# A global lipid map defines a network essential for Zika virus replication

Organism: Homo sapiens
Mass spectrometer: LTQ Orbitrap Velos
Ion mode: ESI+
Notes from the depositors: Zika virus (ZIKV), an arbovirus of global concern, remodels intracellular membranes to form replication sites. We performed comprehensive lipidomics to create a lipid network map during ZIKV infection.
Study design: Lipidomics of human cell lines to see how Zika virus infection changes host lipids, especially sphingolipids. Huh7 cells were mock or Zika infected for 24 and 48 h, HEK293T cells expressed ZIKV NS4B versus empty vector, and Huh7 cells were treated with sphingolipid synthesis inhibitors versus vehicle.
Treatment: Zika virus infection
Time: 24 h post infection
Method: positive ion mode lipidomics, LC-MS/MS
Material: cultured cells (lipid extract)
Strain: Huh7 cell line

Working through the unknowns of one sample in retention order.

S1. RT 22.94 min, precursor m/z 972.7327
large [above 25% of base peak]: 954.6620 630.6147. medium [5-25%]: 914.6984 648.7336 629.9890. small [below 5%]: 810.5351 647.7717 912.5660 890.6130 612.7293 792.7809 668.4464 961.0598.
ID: Best ion formula, uncertain: C54H102NO13+.

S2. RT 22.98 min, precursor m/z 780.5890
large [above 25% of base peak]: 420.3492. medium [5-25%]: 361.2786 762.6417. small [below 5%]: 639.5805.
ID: Best ion formula, uncertain: C45H83NO7P+. A better scan would help confirm this.

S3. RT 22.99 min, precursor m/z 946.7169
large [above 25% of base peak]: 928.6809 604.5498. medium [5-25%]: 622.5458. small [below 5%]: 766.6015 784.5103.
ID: C52H100NO13+; most likely C52H99NO13 as [M+H]+. No structure assigned. A better scan would help confirm this. Confidence 0.93.
Annotated peaks: 928.6809 = C52H96O13+• | 604.5498 = C35H74NO6+

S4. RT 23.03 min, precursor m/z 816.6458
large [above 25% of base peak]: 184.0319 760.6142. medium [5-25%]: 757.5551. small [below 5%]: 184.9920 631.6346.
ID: Best ion formula, uncertain: C46H91NO8P+. A better scan would help confirm this. Confidence 0.70.

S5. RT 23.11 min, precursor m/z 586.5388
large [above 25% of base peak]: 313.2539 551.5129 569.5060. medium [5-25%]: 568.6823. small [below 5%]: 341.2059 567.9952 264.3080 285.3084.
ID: Best ion formula, uncertain: C35H72NO5+. A better scan would help confirm this.

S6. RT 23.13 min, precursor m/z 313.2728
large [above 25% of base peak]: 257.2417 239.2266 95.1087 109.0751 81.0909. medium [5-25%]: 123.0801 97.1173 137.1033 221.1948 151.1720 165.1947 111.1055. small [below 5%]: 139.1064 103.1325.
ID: Best ion formula, uncertain: C19H37O3+. A better scan would help confirm this. Some main peaks are unassigned, so the spectrum may be mixed.

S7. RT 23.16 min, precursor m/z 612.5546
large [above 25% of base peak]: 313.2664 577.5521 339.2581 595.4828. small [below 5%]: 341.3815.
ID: Ion formula C37H74NO5+; adduct and structure open. A better scan would help confirm this. Some main peaks are unassigned, so the spectrum may be mixed.

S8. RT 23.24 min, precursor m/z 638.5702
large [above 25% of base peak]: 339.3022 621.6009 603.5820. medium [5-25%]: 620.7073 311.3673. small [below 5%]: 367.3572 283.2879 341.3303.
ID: Reads as inorganic or metal-containing ion. Confidence 0.80.

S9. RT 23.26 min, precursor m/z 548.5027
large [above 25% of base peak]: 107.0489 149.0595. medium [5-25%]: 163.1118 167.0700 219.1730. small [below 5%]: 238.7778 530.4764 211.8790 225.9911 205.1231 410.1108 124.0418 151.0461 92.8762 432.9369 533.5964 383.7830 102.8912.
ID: [M+NH4]+ of C35H62O3; probably Irganox 1076, CCCCCCCCCCCCCCCCCCOC(=O)CCc1cc(C(C)(C)C)c(O)c(C(C)(C)C)c1 or a near isomer. Confidence 0.80.
Annotated peaks: 167.0700 = C9H11O3+ | 163.1118 = C11H15O+ | 149.0595 = C9H9O2+ | 107.0489 = C7H7O+
Chance of each structure for C35H62O3 [M+NH4]+: Irganox 1076, CCCCCCCCCCCCCCCCCCOC(=O)CCc1cc(C(C)(C)C)c(O)c(C(C)(C)C)c1 (80%) | not listed (20%)

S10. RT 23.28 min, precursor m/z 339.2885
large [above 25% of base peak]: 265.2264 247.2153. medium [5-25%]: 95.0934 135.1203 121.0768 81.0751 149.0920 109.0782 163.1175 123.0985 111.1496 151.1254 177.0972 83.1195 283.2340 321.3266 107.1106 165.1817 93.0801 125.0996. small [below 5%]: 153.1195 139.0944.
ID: Ion formula C21H39O3+; adduct and structure open. A better scan would help confirm this. Some main peaks are unassigned, so the spectrum may be mixed.

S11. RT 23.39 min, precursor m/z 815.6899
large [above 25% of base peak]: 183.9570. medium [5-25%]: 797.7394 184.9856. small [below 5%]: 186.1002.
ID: Best ion formula, uncertain: C47H94N2O6P+. What was isolated is the M+2 isotope of that ion.

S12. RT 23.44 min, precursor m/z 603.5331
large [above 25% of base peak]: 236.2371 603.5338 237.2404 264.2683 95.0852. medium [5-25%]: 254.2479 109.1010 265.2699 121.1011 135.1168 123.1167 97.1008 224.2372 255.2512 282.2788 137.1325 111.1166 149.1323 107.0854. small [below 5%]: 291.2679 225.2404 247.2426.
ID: By mass alone: 149.1323 C11H17+, 137.1325 C10H17+, 135.1168 C10H15+, 123.1167 C9H15+, 121.1011 C9H13+, 111.1166 C8H15+, 109.1010 C8H13+, 107.0854 C8H11+, 97.1008 C7H13+, 95.0852 C7H11+. Formula: undetermined. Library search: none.

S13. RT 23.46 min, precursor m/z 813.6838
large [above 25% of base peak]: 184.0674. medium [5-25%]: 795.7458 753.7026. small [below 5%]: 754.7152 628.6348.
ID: Best ion formula, uncertain: C47H94N2O6P+.

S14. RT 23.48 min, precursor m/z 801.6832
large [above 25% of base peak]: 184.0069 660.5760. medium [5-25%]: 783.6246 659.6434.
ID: Ion formula C46H94N2O6P+; adduct and structure open. A better scan would help confirm this.

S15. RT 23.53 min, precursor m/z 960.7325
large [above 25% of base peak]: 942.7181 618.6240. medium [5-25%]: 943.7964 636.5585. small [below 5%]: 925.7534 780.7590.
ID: Ion formula C53H102NO13+; adduct and structure open. A better scan would help confirm this.

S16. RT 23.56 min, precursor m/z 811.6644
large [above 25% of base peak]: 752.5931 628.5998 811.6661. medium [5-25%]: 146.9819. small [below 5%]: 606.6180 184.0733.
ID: Probably SM 40:0;O2, C45H93N2O6P, as [M+Na]+. Confidence 0.77.
Annotated peaks: 811.6661 = precursor | 752.5931 = C42H84NNaO6P+ (loss of C3H9N) | 146.9819 = C2H5NaO4P+

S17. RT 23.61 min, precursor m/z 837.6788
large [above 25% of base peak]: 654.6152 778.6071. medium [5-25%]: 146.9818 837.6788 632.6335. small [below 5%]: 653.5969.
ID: Probably SM 42:1;O2, C47H95N2O6P, as [M+Na]+. Confidence 0.83.
Annotated peaks: 837.6788 = precursor | 778.6071 = C44H86NNaO6P+ (loss of C3H9N) | 146.9818 = C2H5NaO4P+

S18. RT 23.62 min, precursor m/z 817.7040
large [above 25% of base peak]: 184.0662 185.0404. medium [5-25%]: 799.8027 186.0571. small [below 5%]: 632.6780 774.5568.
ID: Best ion formula, uncertain: C47H96N2O6P+. What was isolated is the M+2 isotope of that ion.

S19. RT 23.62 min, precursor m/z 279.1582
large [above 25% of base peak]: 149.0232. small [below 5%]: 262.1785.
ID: C16H23O4+; most likely C16H22O4 as [M+H]+. No structure assigned. Likely class: Benzene and substituted derivatives. Confidence 0.89.
Annotated peaks: 149.0232 = C8H5O3+
Chance of each structure for C16H22O4 [M+H]+: Diisobutyl phthalate, CC(C)COC(=O)c1ccccc1C(=O)OCC(C)C (29%) | Dibutyl phthalate, CCCCOC(=O)c1ccccc1C(=O)OCCCC (7%) | Octyl hydrogen phthalate, CCCCCCCCOC(=O)c1ccccc1C(=O)O (5%) | MEHP, CCCCC(CC)COC(=O)c1ccccc1C(=O)O (4%) | not listed (55%)

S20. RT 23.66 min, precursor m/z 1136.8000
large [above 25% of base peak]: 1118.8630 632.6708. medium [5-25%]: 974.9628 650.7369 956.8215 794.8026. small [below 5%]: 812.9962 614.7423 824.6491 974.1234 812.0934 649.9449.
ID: Ion formula C60H114NO18+; adduct and structure open. A better scan would help confirm this. Some main peaks are unassigned, so the spectrum may be mixed.

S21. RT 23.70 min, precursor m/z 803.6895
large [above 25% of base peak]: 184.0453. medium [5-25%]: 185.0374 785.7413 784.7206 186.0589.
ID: Best ion formula, uncertain: C46H94N2O6P+. What was isolated is the M+2 isotope of that ion.

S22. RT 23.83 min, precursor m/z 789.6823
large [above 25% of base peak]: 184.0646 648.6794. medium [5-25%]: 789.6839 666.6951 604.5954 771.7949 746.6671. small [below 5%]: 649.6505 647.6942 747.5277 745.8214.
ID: Tentatively the lipid SM 40:0;O2 (C45H93N2O6P, [M+H]+). This ion alone may not settle the call. Confidence 0.58.
